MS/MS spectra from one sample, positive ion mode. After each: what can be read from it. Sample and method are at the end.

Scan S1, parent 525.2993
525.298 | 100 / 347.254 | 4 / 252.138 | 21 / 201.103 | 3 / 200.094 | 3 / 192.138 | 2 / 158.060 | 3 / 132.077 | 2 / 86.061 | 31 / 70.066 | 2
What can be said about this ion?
Ranked ion formulas (unconfirmed): C27H45N2O6S+ (score 0.27, explains 83%). Low-mass fragments fit 86.061 C4H8NO+, 70.066 C4H8N+. Retention 5.7 min.

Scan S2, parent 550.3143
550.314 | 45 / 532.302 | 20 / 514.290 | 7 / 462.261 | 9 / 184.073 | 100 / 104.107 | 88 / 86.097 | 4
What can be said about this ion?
A weak lead: LPC 18:3;O2, C26H48NO9P, [M+H]+. Retention 5.7 min.
Assigned peaks: m/z 550.314 C26H49NO9P+ precursor | m/z 532.302 C26H47NO8P+ | m/z 462.261 C22H41NO7P+ | m/z 184.073 C5H15NO4P+ | m/z 104.107 C5H14NO+ | m/z 86.097 C5H12N+

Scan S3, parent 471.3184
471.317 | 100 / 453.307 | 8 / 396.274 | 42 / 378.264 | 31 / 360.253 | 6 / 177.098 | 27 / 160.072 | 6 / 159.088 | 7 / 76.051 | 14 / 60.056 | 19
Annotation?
Ranked ion formulas (unconfirmed): C23H43N4O6+ (score 0.37, explains 100%). Mass differences fit H2O to 453.307. Retention 5.8 min.

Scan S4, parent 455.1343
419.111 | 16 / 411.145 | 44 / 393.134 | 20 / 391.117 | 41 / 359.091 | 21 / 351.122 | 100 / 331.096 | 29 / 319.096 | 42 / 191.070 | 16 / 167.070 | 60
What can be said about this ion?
Ion formula probably C24H23O9+. Retention 5.8 min.
Assigned peaks: m/z 419.111 C24H19O7+ | m/z 411.145 C23H23O7+ | m/z 393.134 C23H21O6+ | m/z 391.117 C23H19O6+ | m/z 359.091 C22H15O5+ | m/z 351.122 C21H19O5+ | m/z 331.096 C21H15O4+ | m/z 319.096 C20H15O4+ | m/z 191.070 C11H11O3+ | m/z 167.070 C9H11O3+

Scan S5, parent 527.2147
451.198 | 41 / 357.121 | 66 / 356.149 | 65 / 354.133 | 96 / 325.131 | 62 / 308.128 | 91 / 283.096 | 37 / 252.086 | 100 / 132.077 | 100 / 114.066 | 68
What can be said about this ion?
Not annotated. Retention 5.8 min.

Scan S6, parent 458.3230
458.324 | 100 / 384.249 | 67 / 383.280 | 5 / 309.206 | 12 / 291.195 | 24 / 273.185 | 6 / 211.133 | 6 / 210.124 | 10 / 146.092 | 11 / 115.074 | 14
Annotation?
Low-mass fragments fit 146.092 C5H12N3O2+. Retention 5.8 min.

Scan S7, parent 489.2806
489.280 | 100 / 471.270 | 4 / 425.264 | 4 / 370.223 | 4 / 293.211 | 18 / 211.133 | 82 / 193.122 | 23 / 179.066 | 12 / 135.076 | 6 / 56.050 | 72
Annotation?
Ranked ion formulas (unconfirmed): C23H41N2O9+ (score 0.88, explains 98%). If right, neutral C23H40N2O9, [M+H]+. Under C23H41N2O9+: fragment formulas: 471.270 C23H39N2O8+, 425.264 C22H37N2O6+, 370.223 C19H32NO6+, 293.211 C18H29O3+, 211.133 C12H19O3+, 193.122 C12H17O2+, 179.066 C5H11N2O5+, 135.076 C4H11N2O3+, 56.050 C3H6N+. Retention 5.8 min.

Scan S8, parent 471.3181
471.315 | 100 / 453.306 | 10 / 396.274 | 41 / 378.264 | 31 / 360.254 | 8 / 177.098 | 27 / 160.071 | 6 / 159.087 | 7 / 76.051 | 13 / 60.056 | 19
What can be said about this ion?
Ranked ion formulas (unconfirmed): C23H43N4O6+ (score 0.50, explains 97%). If right, neutral C23H42N4O6, [M+H]+. Under C23H43N4O6+: fragment formulas: 453.306 C23H41N4O5+, 396.274 C22H38NO5+, 378.264 C22H36NO4+, 360.254 C22H34NO3+, 177.098 C5H13N4O3+, 160.071 C5H10N3O3+, 159.087 C5H11N4O2+. Retention 5.8 min.

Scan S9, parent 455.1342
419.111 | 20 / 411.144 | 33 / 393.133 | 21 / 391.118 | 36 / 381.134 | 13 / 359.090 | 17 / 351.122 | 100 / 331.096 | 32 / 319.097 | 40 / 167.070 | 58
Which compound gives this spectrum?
Ion formula probably C24H23O9+. Retention 5.8 min.
Assigned peaks: m/z 419.111 C24H19O7+ | m/z 411.144 C23H23O7+ | m/z 393.133 C23H21O6+ | m/z 391.118 C23H19O6+ | m/z 381.134 C22H21O6+ | m/z 359.090 C22H15O5+ | m/z 351.122 C21H19O5+ | m/z 331.096 C21H15O4+ | m/z 319.097 C20H15O4+ | m/z 167.070 C9H11O3+

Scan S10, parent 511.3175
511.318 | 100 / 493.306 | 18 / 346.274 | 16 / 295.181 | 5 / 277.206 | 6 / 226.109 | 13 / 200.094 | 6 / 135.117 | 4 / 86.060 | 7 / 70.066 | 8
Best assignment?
Ion formula probably C30H43N2O5+. Retention 5.8 min.
Assigned peaks: m/z 511.318 C30H43N2O5+ precursor | m/z 493.306 C30H41N2O4+ | m/z 346.274 C22H36NO2+ | m/z 295.181 C19H23N2O+ | m/z 226.109 C14H14N2O+• | m/z 200.094 C12H12N2O+• | m/z 135.117 C10H15+ | m/z 86.060 C4H8NO+ | m/z 70.066 C4H8N+

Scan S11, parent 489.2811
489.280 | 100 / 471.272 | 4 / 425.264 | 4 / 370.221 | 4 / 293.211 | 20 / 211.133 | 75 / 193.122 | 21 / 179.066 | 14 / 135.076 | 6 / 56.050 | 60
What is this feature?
Ranked ion formulas (unconfirmed): C23H41N2O9+ (score 0.61, explains 95%). If right, neutral C23H40N2O9, [M+H]+. Under C23H41N2O9+: peaks explained: 471.272 C23H39N2O8+, 425.264 C22H37N2O6+, 293.211 C18H29O3+, 211.133 C12H19O3+, 193.122 C12H17O2+, 179.066 C5H11N2O5+, 135.076 C4H11N2O3+, 56.050 C3H6N+. Retention 5.8 min.

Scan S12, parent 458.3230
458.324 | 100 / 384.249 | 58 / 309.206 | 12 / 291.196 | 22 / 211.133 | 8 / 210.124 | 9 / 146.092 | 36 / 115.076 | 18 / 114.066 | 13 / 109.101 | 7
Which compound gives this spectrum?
Ranked ion formulas (unconfirmed): C23H44N3O6+ (score 0.20, explains 82%). Low-mass fragments fit 146.092 C5H12N3O2+, 115.076 C6H11O2+, 109.101 C8H13+. Retention 5.8 min.

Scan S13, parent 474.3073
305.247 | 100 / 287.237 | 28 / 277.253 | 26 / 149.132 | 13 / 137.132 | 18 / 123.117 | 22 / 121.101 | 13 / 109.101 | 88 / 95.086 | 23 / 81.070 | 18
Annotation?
Ion formula probably C24H44NO8+. Another ion of the same compound would help confirm this. Retention 5.8 min.
Assigned peaks: m/z 305.247 C20H33O2+ | m/z 277.253 C19H33O+ | m/z 149.132 C11H17+ | m/z 137.132 C10H17+ | m/z 123.117 C9H15+ | m/z 121.101 C9H13+ | m/z 109.101 C8H13+ | m/z 95.086 C7H11+ | m/z 81.070 C6H9+

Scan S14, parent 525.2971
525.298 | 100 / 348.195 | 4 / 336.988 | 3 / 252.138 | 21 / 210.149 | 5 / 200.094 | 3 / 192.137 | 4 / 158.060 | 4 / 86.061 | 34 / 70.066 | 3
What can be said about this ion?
Ranked ion formulas (unconfirmed): C30H41N2O6+ (score 0.11, explains 74%). Low-mass fragments fit 86.061 C4H8NO+, 70.066 C4H8N+. Retention 5.8 min.

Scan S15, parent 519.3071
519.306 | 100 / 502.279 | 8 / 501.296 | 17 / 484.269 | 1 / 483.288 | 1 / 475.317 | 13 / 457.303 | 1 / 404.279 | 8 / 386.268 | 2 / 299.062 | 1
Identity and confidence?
Ranked ion formulas (unconfirmed): C28H43N2O7+ (score 0.78, explains 96%). Under C28H43N2O7+: assigned ions: 502.279 C28H40NO7+, 501.296 C28H41N2O6+, 483.288 C28H39N2O5+, 475.317 C27H43N2O5+, 404.279 C24H38NO4+, 386.268 C24H36NO3+. Mass differences fit NH3 to 502.279, H2O to 501.296, CO2 to 475.317. Retention 5.8 min.

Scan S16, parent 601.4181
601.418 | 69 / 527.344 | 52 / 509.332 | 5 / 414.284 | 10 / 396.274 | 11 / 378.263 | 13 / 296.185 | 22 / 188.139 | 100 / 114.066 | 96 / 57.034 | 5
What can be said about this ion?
Ranked ion formulas (unconfirmed): C30H57N4O8+ (score 0.10, explains 94%). Retention 5.8 min.

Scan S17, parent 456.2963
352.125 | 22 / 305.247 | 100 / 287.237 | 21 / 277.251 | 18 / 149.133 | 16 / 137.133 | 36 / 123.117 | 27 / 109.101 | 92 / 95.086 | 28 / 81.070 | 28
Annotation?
Ion C24H42NO7+, likely [M+H]+ of C24H41NO7; structure open. Retention 5.8 min.
Assigned peaks: m/z 305.247 C20H33O2+ | m/z 287.237 C20H31O+ | m/z 277.251 C19H33O+ | m/z 149.133 C11H17+ | m/z 137.133 C10H17+ | m/z 123.117 C9H15+ | m/z 109.101 C8H13+ | m/z 95.086 C7H11+ | m/z 81.070 C6H9+

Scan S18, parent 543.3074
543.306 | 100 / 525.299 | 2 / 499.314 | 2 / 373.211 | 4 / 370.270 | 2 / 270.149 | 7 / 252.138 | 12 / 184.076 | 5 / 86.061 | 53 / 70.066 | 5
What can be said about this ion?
Ranked ion formulas (unconfirmed): C30H43N2O7+ (score 0.34, explains 89%). Low-mass fragments fit 86.061 C4H8NO+, 70.066 C4H8N+. Retention 5.8 min.

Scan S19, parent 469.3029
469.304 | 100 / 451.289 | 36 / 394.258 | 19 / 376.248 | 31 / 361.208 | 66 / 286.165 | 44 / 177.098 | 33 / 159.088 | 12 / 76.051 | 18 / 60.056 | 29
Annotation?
Unknown. Retention 5.8 min.

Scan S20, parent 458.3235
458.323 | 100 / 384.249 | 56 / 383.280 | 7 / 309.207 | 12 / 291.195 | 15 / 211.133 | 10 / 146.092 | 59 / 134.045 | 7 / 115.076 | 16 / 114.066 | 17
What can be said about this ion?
Low-mass fragments fit 146.092 C5H12N3O2+, 115.076 C6H11O2+, 114.066 C4H8N3O+. Retention 5.8 min.

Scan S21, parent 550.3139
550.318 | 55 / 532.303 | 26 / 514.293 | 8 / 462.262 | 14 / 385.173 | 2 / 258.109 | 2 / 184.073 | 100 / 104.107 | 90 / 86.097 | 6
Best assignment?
A weak lead: LPC 18:3;O2, C26H48NO9P, [M+H]+. Retention 5.8 min.
Assigned peaks: m/z 550.318 C26H49NO9P+ precursor | m/z 532.303 C26H47NO8P+ | m/z 514.293 C26H45NO7P+ | m/z 462.262 C22H41NO7P+ | m/z 184.073 C5H15NO4P+ | m/z 104.107 C5H14NO+ | m/z 86.097 C5H12N+

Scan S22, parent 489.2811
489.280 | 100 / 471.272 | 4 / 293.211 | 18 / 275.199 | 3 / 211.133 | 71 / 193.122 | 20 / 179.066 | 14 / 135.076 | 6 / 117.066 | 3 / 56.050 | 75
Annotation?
Ranked ion formulas (unconfirmed): C23H41N2O9+ (score 0.61, explains 86%). If right, neutral C23H40N2O9, [M+H]+. Under C23H41N2O9+: fragment formulas: 471.272 C23H39N2O8+, 293.211 C18H29O3+, 275.199 C18H27O2+, 211.133 C12H19O3+, 193.122 C12H17O2+, 179.066 C5H11N2O5+, 135.076 C4H11N2O3+, 117.066 C4H9N2O2+, 56.050 C3H6N+. Retention 5.8 min.

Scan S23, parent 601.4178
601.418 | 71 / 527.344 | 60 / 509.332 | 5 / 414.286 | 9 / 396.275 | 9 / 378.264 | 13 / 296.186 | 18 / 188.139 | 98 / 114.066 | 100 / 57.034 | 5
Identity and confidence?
Ranked ion formulas (unconfirmed): C30H57N4O8+ (score 0.08, explains 96%). Low-mass fragments fit 57.034 C3H5O+. Retention 5.8 min.

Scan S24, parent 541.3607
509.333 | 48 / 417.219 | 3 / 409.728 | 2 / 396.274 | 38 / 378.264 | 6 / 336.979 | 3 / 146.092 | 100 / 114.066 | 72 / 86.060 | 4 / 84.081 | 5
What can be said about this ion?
Ranked ion formulas (unconfirmed): C27H49N4O7+ (score 0.09, explains 82%). Low-mass fragments fit 146.092 C5H12N3O2+. Retention 5.8 min.

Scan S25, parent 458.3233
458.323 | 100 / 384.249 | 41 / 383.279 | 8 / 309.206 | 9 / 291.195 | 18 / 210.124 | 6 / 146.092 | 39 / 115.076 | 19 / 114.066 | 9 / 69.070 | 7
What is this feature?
Low-mass fragments fit 146.092 C5H12N3O2+, 115.076 C6H11O2+, 69.070 C5H9+. Retention 5.8 min.

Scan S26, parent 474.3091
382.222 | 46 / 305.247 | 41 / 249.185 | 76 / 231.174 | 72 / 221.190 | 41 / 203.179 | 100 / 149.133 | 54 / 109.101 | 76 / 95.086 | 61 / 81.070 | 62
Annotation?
Low-mass fragments fit 149.133 C11H17+, 109.101 C8H13+, 95.086 C7H11+, 81.070 C6H9+. Retention 5.9 min.

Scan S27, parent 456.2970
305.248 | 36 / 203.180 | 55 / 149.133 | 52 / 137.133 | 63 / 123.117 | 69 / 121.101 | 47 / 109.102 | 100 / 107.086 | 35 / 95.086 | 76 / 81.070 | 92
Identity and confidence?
Ion C24H42NO7+, likely [M+H]+ of C24H41NO7; structure open. Retention 5.9 min.
Assigned peaks: m/z 305.248 C20H33O2+ | m/z 203.180 C15H23+ | m/z 149.133 C11H17+ | m/z 137.133 C10H17+ | m/z 123.117 C9H15+ | m/z 121.101 C9H13+ | m/z 109.102 C8H13+ | m/z 107.086 C8H11+ | m/z 95.086 C7H11+ | m/z 81.070 C6H9+

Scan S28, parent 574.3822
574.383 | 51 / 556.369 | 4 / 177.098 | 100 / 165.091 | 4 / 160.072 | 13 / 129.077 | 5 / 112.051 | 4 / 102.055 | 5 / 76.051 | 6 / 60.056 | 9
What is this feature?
No annotation. Retention 5.9 min.

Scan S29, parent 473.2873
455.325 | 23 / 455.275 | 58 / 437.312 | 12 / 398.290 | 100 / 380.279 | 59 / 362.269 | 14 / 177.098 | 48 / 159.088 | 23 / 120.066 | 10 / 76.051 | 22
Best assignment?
Mass differences fit HCl to 437.312. Low-mass fragments fit 120.066 C4H10NO3+. Retention 5.9 min.

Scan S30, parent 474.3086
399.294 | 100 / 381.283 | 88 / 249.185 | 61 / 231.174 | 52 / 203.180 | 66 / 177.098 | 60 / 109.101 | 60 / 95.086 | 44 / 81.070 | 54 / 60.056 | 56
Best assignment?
Low-mass fragments fit 109.101 C8H13+, 95.086 C7H11+, 81.070 C6H9+. Retention 5.9 min.

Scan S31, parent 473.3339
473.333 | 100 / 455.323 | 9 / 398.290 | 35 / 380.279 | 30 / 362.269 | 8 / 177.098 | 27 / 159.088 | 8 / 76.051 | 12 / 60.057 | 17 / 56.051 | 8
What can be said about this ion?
Ranked ion formulas (unconfirmed): C23H45N4O6+ (score 0.32, explains 88%). Mass differences fit H2O to 455.323. Retention 5.9 min.

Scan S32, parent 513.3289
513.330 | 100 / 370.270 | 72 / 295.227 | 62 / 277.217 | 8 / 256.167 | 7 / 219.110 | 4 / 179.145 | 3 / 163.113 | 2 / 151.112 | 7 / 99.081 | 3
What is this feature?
Ranked ion formulas (unconfirmed): C25H45N4O7+ (score 0.10, explains 79%). Low-mass fragments fit 151.112 C10H15O+. Retention 5.9 min.

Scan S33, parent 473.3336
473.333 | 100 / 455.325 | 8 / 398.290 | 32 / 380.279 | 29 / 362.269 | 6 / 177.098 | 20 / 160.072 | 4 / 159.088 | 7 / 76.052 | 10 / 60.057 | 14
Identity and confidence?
Ranked ion formulas (unconfirmed): C23H45N4O6+ (score 0.45, explains 92%). Mass differences fit H2O to 455.325. Retention 5.9 min.

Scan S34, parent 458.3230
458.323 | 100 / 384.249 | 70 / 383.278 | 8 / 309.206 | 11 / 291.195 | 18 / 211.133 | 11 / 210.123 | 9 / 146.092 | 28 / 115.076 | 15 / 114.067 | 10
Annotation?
Ranked ion formulas (unconfirmed): C23H44N3O6+ (score 0.29, explains 89%). Low-mass fragments fit 146.092 C5H12N3O2+, 115.076 C6H11O2+. Retention 5.9 min.

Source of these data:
Species: Indigofera suffruticosa
MS platform: Orbitrap Fusion
Setting: botanical garden, adult live plants
Project: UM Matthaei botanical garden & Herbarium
Tags: Plant peptides
